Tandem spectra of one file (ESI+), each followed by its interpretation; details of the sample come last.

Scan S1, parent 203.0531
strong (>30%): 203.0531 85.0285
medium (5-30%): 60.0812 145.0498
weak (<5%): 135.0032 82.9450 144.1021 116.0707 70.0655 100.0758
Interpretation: Tentative composition C6H12NaO6+. Eluted at 0.3 min.
Peak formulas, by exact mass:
85.0285: C4H5O2+
145.0498: C6H9O4+ loss of H3NaO2
203.0531: C6H12NaO6+ precursor

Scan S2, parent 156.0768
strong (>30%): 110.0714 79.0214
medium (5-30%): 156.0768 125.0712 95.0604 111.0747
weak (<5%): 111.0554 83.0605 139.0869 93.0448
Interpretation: [M+H]+ of C6H9N3O2, probably histidine, NC(Cc1c[nH]cn1)C(=O)O. Likely class: Carboxylic acids and derivatives. Eluted at 0.3 min.
Peak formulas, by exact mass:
95.0604: C5H7N2+ loss of CH3NO2
110.0714: C5H8N3+ histidine immonium
156.0768: C6H10N3O2+ precursor
Candidates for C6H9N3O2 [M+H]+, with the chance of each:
histidine, NC(Cc1c[nH]cn1)C(=O)O, p=90%
something else, p=10%

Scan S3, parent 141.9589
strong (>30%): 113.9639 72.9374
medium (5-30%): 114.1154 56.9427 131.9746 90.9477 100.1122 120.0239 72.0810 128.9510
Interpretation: Likely inorganic or metal-containing ion. Eluted at 0.5 min.

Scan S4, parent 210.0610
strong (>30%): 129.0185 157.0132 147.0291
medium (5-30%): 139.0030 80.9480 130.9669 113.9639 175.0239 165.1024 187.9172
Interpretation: [M+NH4]+ of C6H8O7, probably Citric acid, O=C(O)CC(O)(CC(=O)O)C(=O)O. Likely class: Carboxylic acids and derivatives. Eluted at 0.6 min.
Peak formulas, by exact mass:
129.0185: C5H5O4+ loss of CH7NO3
147.0291: C5H7O5+ loss of CH5NO2
157.0132: C6H5O5+ loss of 2 H2O + NH3
175.0239: C6H7O6+ loss of H2O + NH3
Candidates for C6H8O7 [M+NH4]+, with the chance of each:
Citric acid, O=C(O)CC(O)(CC(=O)O)C(=O)O, p=88%
something else, p=12%

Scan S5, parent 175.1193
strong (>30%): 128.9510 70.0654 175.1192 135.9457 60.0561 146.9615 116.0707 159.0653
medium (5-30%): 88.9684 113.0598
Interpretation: Ion formula C6H15N4O2+; adduct and structure open. Some main peaks are unassigned, so the spectrum may be mixed. Eluted at 0.6 min.

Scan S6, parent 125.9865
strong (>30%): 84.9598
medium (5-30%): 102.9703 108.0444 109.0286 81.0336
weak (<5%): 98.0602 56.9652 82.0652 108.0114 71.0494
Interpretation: Probably not a sample metabolite as such: calcium adduct ion, CaC3H4NO2+. Eluted at 0.6 min.

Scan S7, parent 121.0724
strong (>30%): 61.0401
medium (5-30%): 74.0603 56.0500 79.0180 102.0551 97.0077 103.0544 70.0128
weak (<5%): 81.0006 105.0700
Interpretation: Tentative composition C2H9N4O2+. Eluted at 0.7 min.

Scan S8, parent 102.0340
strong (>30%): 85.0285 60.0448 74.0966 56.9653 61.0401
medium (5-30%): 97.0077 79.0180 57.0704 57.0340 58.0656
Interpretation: No annotation. Eluted at 0.7 min.

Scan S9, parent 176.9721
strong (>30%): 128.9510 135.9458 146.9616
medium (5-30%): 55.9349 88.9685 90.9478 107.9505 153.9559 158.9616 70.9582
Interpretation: Likely inorganic or metal-containing ion. Eluted at 0.7 min.

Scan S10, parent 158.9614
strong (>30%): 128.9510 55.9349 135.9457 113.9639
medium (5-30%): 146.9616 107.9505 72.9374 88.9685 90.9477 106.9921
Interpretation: Likely inorganic or metal-containing ion. Eluted at 0.7 min.

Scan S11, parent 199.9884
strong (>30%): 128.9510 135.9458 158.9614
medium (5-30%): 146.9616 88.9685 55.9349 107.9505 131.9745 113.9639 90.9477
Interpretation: Likely inorganic or metal-containing ion. Eluted at 0.8 min.

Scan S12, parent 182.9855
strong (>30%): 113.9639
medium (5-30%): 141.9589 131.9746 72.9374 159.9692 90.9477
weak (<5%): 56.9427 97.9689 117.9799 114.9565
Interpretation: Likely inorganic or metal-containing ion. Eluted at 0.8 min.

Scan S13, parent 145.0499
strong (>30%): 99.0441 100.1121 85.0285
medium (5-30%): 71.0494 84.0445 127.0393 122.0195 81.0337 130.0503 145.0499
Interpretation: Neutral losses: H2O to 127.0393, CH2O2 to 99.0441, C2H4O2 to 85.0285, C2H2O3 to 71.0494. By mass alone: 127.0393 C6H7O3+, 99.0441 C5H7O2+, 85.0285 C4H5O2+, 84.0445 C4H6NO+, 81.0337 C5H5O+, 71.0494 C4H7O+. Eluted at 0.8 min.

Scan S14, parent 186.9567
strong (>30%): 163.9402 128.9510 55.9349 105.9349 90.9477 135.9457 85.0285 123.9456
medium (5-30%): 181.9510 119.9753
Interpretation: Likely inorganic or metal-containing ion. Eluted at 0.8 min.

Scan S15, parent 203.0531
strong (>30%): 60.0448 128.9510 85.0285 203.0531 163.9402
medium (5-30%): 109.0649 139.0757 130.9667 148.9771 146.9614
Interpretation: By mass alone: 85.0285 C4H5O2+, 60.0448 C2H6NO+. Eluted at 0.8 min.

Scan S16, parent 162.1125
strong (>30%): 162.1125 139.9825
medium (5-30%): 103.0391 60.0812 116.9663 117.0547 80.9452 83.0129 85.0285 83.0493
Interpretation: Ion formula C7H16NO3+; adduct and structure open. Eluted at 0.8 min.
Peak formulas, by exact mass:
60.0812: C3H10N+
83.0129: C4H3O2+ loss of C3H13NO
83.0493: C5H7O+ loss of C2H9NO2
85.0285: C4H5O2+ loss of C3H11NO
103.0391: C4H7O3+ loss of C3H9N
117.0547: C5H9O3+ loss of C2H7N
162.1125: C7H16NO3+ precursor

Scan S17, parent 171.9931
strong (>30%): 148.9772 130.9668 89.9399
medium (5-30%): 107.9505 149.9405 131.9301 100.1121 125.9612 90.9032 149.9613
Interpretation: Likely inorganic or metal-containing ion. Eluted at 0.8 min.

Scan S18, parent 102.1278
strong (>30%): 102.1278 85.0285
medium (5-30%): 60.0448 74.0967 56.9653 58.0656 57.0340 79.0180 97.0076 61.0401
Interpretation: Likely formula C6H15N ([M+H]+, ion C6H16N+). Eluted at 0.9 min.

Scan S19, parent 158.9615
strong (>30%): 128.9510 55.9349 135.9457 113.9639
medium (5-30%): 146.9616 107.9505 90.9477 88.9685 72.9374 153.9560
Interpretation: Likely inorganic or metal-containing ion. Eluted at 0.9 min.

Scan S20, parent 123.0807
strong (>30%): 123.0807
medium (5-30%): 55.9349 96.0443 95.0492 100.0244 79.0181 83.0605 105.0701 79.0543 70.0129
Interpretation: Likely formula C8H10O ([M+H]+, ion C8H11O+). Eluted at 0.9 min.

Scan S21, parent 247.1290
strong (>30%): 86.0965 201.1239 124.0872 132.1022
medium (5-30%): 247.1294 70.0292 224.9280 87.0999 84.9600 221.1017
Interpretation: Likely formula C10H18N2O5 ([M+H]+, ion C10H19N2O5+). A better scan would help confirm this. Eluted at 0.9 min.
Peak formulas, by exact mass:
70.0292: C3H4NO+
86.0965: C5H12N+
132.1022: C6H14NO2+
201.1239: C9H17N2O3+ loss of CH2O2
247.1294: C10H19N2O5+ precursor

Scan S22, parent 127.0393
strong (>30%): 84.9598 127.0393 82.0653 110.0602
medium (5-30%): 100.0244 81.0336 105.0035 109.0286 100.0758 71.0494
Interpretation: Ion formula C6H7O3+; adduct and structure open. A better scan would help confirm this. Some main peaks are unassigned, so the spectrum may be mixed. Eluted at 0.9 min.

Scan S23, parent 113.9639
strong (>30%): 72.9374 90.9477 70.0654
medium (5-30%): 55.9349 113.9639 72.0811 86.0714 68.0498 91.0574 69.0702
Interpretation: Probably not a sample metabolite as such: iron adduct ion, FeC2H4NO+. Eluted at 0.9 min.

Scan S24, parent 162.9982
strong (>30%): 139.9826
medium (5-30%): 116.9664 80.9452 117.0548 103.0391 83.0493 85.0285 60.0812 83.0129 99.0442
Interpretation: Likely inorganic or metal-containing ion. A better scan would help confirm this. Eluted at 0.9 min.

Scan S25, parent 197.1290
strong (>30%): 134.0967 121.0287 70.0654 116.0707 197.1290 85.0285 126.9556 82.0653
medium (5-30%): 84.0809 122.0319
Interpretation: Likely formula C10H16N2O2 ([M+H]+, ion C10H17N2O2+). Eluted at 0.9 min.
Peak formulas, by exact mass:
70.0654: C4H8N+
82.0653: C5H8N+
84.0809: C5H10N+
85.0285: C4H5O2+
116.0707: C5H10NO2+ loss of C5H7N
134.0967: C9H12N+ loss of CH5NO2
197.1290: C10H17N2O2+ precursor

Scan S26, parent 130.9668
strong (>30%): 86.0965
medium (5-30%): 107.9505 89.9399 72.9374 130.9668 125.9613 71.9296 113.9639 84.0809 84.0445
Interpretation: Probably not a sample metabolite as such: iron adduct ion, FeC2H5NO2+. Eluted at 0.9 min.

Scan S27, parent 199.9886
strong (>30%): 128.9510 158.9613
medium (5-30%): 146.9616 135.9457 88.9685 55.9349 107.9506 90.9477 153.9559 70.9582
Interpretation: Likely inorganic or metal-containing ion. Eluted at 1.0 min.

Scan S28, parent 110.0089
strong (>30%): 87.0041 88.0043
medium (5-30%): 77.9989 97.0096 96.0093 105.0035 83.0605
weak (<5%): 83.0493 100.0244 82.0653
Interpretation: Probably not a sample metabolite as such: magnesium adduct ion, MgC3H4NO2+. A better scan would help confirm this. Eluted at 1.0 min.

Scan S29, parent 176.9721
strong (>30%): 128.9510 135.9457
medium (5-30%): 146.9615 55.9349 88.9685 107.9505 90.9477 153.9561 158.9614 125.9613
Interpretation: Likely inorganic or metal-containing ion. Eluted at 1.0 min.

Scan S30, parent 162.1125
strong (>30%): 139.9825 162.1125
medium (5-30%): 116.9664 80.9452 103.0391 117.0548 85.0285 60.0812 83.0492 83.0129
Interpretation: Ion formula C7H16NO3+; adduct and structure open. Eluted at 1.1 min.

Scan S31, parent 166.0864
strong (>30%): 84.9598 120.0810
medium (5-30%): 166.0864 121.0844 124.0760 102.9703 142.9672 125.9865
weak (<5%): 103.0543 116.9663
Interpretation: [M+H]+ of C9H11NO2, probably Phenylalanine, NC(Cc1ccccc1)C(=O)O. Eluted at 1.1 min.

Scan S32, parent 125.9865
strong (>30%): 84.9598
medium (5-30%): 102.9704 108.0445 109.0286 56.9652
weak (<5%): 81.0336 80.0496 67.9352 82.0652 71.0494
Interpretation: Probably not a sample metabolite as such: calcium adduct ion, CaC3H4NO2+. Eluted at 1.1 min.

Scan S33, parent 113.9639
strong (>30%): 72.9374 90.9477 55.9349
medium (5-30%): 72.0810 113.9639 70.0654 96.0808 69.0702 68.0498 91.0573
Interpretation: Probably not a sample metabolite as such: iron adduct ion, FeC2H4NO+. Eluted at 1.1 min.

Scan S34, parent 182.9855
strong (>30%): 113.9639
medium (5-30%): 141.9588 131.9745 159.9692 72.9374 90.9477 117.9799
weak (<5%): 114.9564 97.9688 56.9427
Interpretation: Likely inorganic or metal-containing ion. Eluted at 1.1 min.

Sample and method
Species: Homo sapiens
Acquired on: Q Exactive
Study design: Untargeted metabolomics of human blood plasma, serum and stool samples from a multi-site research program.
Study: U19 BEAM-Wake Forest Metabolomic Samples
Tags: Serum, Plasma, Fecal
Accession: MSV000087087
